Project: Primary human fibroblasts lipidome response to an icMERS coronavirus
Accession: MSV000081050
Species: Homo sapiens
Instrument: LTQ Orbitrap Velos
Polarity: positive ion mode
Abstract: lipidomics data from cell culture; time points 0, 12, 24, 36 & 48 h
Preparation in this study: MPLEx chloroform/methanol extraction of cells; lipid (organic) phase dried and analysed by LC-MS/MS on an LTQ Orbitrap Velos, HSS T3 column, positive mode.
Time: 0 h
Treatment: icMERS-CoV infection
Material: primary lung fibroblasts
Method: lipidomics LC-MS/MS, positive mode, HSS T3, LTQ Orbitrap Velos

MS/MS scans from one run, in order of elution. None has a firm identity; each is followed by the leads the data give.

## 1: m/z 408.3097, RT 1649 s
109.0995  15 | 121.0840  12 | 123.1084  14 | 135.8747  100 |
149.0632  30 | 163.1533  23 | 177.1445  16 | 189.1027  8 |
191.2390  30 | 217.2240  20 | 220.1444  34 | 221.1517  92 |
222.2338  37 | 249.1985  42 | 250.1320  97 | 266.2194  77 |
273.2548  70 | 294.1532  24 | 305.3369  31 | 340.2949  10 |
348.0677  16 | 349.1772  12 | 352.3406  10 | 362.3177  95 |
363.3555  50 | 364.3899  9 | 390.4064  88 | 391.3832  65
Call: Best ion formula, uncertain: C24H42NO4+. A better scan would help confirm this. Some main peaks are unassigned, so the spectrum may be mixed.

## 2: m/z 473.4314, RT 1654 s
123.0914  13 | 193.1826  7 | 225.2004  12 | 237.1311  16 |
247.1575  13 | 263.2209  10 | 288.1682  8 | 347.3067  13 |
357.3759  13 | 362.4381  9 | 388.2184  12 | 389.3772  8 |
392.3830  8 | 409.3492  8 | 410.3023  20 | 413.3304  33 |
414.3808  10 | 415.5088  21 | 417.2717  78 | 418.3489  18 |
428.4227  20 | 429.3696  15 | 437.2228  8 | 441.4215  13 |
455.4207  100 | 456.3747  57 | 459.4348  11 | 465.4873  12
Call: Best ion formula, uncertain: C27H57N2O4+. Some main peaks are unassigned, so the spectrum may be mixed.

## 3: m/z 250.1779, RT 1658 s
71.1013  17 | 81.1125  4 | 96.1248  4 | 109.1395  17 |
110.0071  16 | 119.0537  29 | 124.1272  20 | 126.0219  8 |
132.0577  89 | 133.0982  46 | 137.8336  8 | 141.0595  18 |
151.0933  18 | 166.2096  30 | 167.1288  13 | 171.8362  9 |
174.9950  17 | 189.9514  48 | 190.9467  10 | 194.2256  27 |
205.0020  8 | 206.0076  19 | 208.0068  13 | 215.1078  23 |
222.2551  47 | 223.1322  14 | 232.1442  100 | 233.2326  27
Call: Best ion formula, uncertain: C13H25NNaO2+. Another ion of the same compound would help confirm this. Some main peaks are unassigned, so the spectrum may be mixed.

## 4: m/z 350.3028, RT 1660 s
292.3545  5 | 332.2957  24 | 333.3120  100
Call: Best ion formula, uncertain: C20H41NNaO2+. Another ion of the same compound would help confirm this. Some main peaks are unassigned, so the spectrum may be mixed.

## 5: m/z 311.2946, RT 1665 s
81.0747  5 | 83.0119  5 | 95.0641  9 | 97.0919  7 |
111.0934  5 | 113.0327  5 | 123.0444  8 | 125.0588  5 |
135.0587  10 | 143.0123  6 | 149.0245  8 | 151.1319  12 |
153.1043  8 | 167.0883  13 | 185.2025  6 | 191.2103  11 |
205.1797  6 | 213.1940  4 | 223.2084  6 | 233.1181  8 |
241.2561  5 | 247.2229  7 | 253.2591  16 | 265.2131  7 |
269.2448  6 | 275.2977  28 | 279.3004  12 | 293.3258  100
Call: Best ion formula, uncertain: C20H39O2+. Some main peaks are unassigned, so the spectrum may be mixed.

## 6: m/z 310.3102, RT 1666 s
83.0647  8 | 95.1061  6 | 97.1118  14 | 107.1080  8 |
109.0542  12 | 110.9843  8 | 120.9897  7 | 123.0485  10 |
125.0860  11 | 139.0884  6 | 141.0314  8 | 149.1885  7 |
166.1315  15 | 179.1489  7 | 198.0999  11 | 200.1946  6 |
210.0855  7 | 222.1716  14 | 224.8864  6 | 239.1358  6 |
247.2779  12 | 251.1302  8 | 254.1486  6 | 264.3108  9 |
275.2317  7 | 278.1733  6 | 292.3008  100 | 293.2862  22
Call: The ion is C20H40NO+.

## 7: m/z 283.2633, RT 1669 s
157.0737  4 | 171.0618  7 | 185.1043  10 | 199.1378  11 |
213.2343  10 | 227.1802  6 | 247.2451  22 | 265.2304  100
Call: Best ion formula, uncertain: C18H35O2+. Some main peaks are unassigned, so the spectrum may be mixed.

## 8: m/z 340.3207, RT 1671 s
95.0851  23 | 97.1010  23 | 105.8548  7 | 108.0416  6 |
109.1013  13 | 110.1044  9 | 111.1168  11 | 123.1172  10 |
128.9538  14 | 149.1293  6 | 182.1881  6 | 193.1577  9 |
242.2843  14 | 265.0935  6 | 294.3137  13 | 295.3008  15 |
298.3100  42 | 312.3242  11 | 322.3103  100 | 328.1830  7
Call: Mass differences fit H2O to 322.3103, C2H2O to 298.3100. Candidate ion formulas, none certain: C21H42NO2+ (58% of fragment height). The first would be C21H41NO2 as [M+H]+. If C21H42NO2+: assigned ions: 322.3103 C21H40NO+, 298.3100 C19H40NO+, 295.3008 C20H39O+, 242.2843 C16H36N+, 123.1172 C9H15+, 111.1168 C8H15+, 109.1013 C8H13+, 97.1010 C7H13+, 95.0851 C7H11+.

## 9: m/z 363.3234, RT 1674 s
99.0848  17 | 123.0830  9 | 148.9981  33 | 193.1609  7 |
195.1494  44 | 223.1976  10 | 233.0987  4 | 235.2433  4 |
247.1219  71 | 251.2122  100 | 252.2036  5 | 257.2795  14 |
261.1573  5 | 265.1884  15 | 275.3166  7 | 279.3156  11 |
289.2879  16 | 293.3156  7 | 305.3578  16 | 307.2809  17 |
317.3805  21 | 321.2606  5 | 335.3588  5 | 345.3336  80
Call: The ion is C22H44NaO2+. A better scan would help confirm this. Some main peaks are unassigned, so the spectrum may be mixed.

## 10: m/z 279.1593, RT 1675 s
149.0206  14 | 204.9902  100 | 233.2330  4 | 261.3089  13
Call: The ion is C16H23O4+. A better scan would help confirm this. Some main peaks are unassigned, so the spectrum may be mixed.

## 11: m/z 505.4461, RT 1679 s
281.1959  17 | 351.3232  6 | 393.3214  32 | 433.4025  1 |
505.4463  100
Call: Candidate ion formulas, none certain: C29H61O6+ (72% of fragment height). The first would be C29H60O6 as [M+H]+. If C29H61O6+: fragments: 433.4025 C29H53O2+, 393.3214 C21H45O6+, 281.1959 C13H29O6+.

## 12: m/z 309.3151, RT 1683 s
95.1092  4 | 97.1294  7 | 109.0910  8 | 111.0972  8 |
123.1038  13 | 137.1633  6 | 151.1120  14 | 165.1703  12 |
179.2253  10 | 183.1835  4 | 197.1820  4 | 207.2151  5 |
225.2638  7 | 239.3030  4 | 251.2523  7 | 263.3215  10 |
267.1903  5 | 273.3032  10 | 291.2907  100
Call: The ion is C21H41O+. A better scan would help confirm this. Some main peaks are unassigned, so the spectrum may be mixed.

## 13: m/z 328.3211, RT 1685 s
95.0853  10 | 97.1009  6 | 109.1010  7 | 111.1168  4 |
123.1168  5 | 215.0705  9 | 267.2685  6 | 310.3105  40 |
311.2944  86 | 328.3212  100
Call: Likely NAE 18:0, CCCCCCCCCCCCCCCCCC(=O)NCCO or a close isomer (C20H41NO2, [M+H]+). Estimated probability 0.70.
Chance of each structure for C20H41NO2 [M+H]+: 0.70 NAE 18:0, CCCCCCCCCCCCCCCCCC(=O)NCCO; 0.30 not listed
Peak assignments: 95.0853 C7H11+; 97.1009 C7H13+; 109.1010 C8H13+; 111.1168 C8H15+; 123.1168 C9H15+; 267.2685 C18H35O+; 310.3105 C20H40NO+; 311.2944 C20H39O2+; 328.3212 C20H42NO2+ (precursor)

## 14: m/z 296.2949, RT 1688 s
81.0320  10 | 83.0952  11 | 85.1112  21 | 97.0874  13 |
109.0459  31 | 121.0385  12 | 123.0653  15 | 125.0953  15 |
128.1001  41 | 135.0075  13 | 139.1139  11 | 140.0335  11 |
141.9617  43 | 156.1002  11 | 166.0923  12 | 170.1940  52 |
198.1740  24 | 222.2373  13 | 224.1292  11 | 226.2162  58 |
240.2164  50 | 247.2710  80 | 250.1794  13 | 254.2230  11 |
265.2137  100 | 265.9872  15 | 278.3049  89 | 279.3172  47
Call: Best ion formula, uncertain: C19H38NO+. Some main peaks are unassigned, so the spectrum may be mixed.

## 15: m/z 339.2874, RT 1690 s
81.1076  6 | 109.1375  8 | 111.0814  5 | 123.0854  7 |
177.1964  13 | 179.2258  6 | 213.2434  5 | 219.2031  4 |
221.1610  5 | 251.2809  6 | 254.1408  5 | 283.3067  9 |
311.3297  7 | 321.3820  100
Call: The ion is C19H40NaO3+. Another ion of the same compound would help confirm this. Some main peaks are unassigned, so the spectrum may be mixed.
